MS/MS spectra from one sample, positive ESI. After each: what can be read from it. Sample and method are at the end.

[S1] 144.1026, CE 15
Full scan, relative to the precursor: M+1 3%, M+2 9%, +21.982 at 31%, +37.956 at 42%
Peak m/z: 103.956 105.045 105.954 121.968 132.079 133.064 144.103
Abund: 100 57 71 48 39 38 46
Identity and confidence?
The ion is C7H14NO2+. A better scan would help confirm this. Much of the strong signal is not assigned to this ion. Retention 12.6 min.

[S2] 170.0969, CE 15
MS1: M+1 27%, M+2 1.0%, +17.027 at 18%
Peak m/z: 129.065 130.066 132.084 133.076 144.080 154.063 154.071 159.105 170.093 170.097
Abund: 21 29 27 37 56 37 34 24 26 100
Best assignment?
The ion is C12H12N+. A better scan would help confirm this. Much of the strong signal is not assigned to this ion. Retention 12.6 min.

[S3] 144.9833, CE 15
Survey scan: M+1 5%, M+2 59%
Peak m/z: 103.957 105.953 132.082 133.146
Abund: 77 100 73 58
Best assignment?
Tentative composition C5H2N2NaS+. A better scan would help confirm this. Retention 12.7 min.

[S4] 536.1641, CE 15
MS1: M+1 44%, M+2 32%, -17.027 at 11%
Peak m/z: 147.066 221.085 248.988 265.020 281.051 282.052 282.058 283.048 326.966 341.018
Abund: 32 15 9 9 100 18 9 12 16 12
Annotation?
Likely siloxane background ion. Retention 12.7 min.

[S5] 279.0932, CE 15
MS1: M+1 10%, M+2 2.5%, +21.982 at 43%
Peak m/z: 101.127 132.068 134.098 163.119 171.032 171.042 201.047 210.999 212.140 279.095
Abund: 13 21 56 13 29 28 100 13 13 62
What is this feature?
[M+H]+ of C18H15OP; best candidate, uncertain: Triphenylphosphine oxide, O=P(c1ccccc1)(c1ccccc1)c1ccccc1. Much of the strong signal is not assigned to this ion. Retention 13.0 min.

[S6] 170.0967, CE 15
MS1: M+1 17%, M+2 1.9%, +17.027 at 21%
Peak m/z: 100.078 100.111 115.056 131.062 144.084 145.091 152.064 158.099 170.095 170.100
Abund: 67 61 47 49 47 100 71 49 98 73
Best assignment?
The ion is C12H12N+. A better scan would help confirm this. Much of the strong signal is not assigned to this ion. Retention 13.1 min.

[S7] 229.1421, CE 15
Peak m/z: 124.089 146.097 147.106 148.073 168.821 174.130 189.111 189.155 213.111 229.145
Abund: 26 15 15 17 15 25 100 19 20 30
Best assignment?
Fragments with one fitting formula: 146.097 C10H12N+. No formula scored well. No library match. Retention 13.2 min.

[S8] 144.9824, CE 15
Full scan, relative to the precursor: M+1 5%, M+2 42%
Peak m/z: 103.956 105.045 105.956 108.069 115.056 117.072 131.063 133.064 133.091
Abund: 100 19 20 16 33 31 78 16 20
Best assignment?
Likely inorganic or metal-containing ion. A better scan would help confirm this. Retention 13.2 min.

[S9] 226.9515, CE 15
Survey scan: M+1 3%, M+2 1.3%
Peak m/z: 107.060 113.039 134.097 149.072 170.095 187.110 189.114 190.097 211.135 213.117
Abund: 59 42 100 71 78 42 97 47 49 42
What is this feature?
No formula scored well. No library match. Retention 13.3 min.

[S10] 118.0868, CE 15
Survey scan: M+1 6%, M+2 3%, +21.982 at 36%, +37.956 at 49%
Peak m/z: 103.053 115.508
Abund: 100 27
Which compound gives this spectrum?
Tentative composition C5H12NO2+. A better scan would help confirm this. Much of the strong signal is not assigned to this ion. Retention 13.4 min.

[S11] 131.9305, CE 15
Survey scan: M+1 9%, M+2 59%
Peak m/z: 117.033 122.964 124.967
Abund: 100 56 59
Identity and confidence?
Likely inorganic or metal-containing ion. A better scan would help confirm this. Retention 13.6 min.

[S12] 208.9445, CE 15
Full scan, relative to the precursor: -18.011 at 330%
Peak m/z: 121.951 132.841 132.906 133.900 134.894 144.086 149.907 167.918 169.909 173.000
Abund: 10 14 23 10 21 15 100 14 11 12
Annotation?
Likely inorganic or metal-containing ion. A better scan would help confirm this. Retention 13.7 min.

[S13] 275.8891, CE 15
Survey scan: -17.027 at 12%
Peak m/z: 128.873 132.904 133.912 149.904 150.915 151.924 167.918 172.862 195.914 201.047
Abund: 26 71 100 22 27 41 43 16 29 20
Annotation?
Likely inorganic or metal-containing ion. Retention 13.8 min.

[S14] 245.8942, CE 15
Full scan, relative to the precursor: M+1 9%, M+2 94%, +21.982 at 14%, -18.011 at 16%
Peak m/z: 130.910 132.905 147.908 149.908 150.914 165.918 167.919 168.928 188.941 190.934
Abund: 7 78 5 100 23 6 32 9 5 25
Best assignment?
Likely inorganic or metal-containing ion. Retention 13.8 min.

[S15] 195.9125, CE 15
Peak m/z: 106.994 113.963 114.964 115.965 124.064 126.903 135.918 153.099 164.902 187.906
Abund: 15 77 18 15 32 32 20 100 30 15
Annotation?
Likely inorganic or metal-containing ion. A better scan would help confirm this. Retention 13.9 min.

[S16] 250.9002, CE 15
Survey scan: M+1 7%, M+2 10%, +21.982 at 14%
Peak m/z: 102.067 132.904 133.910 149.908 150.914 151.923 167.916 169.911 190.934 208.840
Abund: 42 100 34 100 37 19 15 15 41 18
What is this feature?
Likely inorganic or metal-containing ion. A better scan would help confirm this. Retention 13.9 min.

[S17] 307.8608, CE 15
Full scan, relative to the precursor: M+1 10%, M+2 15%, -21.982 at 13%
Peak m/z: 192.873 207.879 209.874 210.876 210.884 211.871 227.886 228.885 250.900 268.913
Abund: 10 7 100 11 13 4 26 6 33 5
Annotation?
Likely inorganic or metal-containing ion. Retention 14.0 min.

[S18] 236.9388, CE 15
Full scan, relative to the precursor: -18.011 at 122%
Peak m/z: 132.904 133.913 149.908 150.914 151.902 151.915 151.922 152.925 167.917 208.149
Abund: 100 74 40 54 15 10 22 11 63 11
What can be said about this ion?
Likely inorganic or metal-containing ion. Retention 14.0 min.

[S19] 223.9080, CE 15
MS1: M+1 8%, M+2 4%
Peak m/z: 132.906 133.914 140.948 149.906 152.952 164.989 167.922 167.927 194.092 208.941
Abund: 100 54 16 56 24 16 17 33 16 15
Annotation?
Likely inorganic or metal-containing ion. A better scan would help confirm this. Retention 14.2 min.

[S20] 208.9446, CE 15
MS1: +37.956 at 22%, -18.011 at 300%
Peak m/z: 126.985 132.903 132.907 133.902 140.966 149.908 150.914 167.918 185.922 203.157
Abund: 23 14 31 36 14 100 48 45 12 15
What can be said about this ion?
Likely inorganic or metal-containing ion. Retention 14.4 min.

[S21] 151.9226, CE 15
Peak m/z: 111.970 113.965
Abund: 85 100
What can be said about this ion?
Likely inorganic or metal-containing ion. A better scan would help confirm this. Retention 14.6 min.

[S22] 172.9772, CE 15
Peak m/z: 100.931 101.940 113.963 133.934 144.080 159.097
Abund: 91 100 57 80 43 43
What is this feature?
Likely inorganic or metal-containing ion. A better scan would help confirm this. The spectrum may be mixed. Retention 14.8 min.

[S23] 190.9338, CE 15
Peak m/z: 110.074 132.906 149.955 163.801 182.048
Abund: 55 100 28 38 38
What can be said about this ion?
Likely inorganic or metal-containing ion. A better scan would help confirm this. Retention 14.8 min.

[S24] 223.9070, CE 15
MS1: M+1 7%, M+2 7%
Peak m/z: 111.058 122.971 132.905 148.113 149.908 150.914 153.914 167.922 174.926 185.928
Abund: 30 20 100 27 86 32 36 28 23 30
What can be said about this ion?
Likely inorganic or metal-containing ion. A better scan would help confirm this. Retention 14.9 min.

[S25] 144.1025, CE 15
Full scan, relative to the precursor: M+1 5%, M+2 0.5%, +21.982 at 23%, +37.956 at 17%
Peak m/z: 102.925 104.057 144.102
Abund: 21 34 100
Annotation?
Tentative composition C7H14NO2+. A better scan would help confirm this. Retention 14.9 min.

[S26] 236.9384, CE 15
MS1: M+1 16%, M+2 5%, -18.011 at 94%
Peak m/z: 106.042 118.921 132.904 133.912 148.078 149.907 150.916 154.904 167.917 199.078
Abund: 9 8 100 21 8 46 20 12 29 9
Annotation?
Likely inorganic or metal-containing ion. A better scan would help confirm this. Retention 14.9 min.

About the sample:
Acquired on: Waters SYNAPT G2-S
